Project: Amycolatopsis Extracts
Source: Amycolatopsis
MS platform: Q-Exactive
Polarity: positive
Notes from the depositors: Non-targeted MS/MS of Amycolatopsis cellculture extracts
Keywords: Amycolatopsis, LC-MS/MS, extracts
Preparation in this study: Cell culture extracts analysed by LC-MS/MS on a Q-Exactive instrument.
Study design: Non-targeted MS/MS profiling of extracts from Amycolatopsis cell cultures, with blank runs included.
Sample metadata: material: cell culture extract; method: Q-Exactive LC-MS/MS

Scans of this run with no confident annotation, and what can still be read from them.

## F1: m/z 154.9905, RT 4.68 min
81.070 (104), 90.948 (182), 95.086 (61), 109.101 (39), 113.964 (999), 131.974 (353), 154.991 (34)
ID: Likely iron adduct ion: FeC4H7N2O+.

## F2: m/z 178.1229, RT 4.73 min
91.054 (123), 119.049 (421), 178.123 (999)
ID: Composition C11H16NO+; not identified further.
Peaks:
91.054 C7H7+ (C4H9NO lost)
119.049 C8H7O+ (C3H9N lost)
178.123 C11H16NO+ precursor

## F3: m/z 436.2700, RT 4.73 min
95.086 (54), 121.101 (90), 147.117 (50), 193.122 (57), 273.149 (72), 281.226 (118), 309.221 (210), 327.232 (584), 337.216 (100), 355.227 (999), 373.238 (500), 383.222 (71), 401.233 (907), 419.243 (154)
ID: Tentatively CC(C)C1=CC23CCC4C(C)(C(=O)O)CCCC4(C)C2CC1C(C(=O)O)C3C(=O)O or a related isomer (C24H34O6, [M+NH4]+).
Peaks:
95.086 C7H11+
121.101 C9H13+
147.117 C11H15+
193.122 C12H17O2+
273.149 C17H21O3+ (C7H17NO3 lost)
281.226 C21H29+ (C3H9NO6 lost)
309.221 C22H29O+ (C2H9NO5 lost)
327.232 C22H31O2+ (C2H7NO4 lost)
337.216 C23H29O2+ (CH9NO4 lost)
355.227 C23H31O3+ (CH7NO3 lost)
373.238 C23H33O4+ (CH5NO2 lost)
383.222 C24H31O4+ (2 H2O + NH3 lost)
401.233 C24H33O5+ (H2O + NH3 lost)
419.243 C24H35O6+ (NH3 lost)
Candidates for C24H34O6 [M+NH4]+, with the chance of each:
CC(C)C1=CC23CCC4C(C)(C(=O)O)CCCC4(C)C2CC1C(C(=O)O)C3C(=O)O: 0.36
CC(C)C1=CC23CCC4C(C)(C(=O)O)CCCC4(C)C2CC1C(OC=O)C3C(=O)O: 0.06
CC(C)C12C=C3C(CC4C(C)(C(=O)O)CCCC4(C)C3CC1)C(C(=O)O)C2C(=O)O: 0.04
something else: 0.54

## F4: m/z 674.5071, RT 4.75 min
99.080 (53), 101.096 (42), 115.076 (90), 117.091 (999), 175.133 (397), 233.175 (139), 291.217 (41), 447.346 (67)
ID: Likely PPG (11), CC(O)COC(C)COC(C)COC(C)COC(C)COC(C)COC(C)COC(C)COC(C)COC(C)COC(C)CO (C33H68O12, [M+NH4]+). Class: Organooxygen compounds.
Peaks:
99.080 C6H11O+
101.096 C6H13O+
115.076 C6H11O2+
117.091 C6H13O2+
175.133 C9H19O3+
233.175 C12H25O4+
291.217 C15H31O5+
Candidates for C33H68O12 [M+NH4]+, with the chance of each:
PPG (11), CC(O)COC(C)COC(C)COC(C)COC(C)COC(C)COC(C)COC(C)COC(C)COC(C)COC(C)CO: 0.71
something else: 0.29

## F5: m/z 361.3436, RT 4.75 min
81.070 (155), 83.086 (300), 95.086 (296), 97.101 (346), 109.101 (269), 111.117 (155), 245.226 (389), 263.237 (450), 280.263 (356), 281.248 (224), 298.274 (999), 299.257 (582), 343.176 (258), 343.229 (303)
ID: Fragments with one fitting formula: 111.117 C8H15+, 109.101 C8H13+, 97.101 C7H13+, 95.086 C7H11+, 83.086 C6H11+, 81.070 C6H9+.

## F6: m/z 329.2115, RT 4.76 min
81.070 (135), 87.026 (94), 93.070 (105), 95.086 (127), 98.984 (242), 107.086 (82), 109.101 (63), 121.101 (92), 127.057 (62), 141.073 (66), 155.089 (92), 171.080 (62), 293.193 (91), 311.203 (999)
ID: Best ion formula, uncertain: C21H29O3+.

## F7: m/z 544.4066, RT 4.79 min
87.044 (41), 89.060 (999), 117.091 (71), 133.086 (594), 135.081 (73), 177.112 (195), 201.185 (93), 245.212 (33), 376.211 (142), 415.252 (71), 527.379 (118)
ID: Tentatively CCCCCCCCOCCOCCOCCOCCOCCOCCOCCOCCOCCO (C26H54O10, [M+NH4]+). Class: Organooxygen compounds.
Peaks:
87.044 C4H7O2+
89.060 C4H9O2+
117.091 C6H13O2+
133.086 C6H13O3+
135.081 C9H11O+
177.112 C8H17O4+
201.185 C12H25O2+
415.252 C18H39O10+ (C8H19N lost)
527.379 C26H55O10+ (NH3 lost)
Candidates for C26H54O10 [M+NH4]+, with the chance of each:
CCCCCCCCOCCOCCOCCOCCOCCOCCOCCOCCOCCO: 0.64
CCCCC(CC)COCCOCCOCCOCCOCCOCCOCCOCCOCCO: 0.04
something else: 0.32

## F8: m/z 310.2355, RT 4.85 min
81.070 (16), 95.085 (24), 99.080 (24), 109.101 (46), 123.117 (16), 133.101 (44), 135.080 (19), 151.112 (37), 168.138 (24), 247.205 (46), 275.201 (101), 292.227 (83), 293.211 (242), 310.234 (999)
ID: Fragments with one fitting formula: 133.101 C10H13+, 123.117 C9H15+, 109.101 C8H13+, 95.085 C7H11+, 81.070 C6H9+.
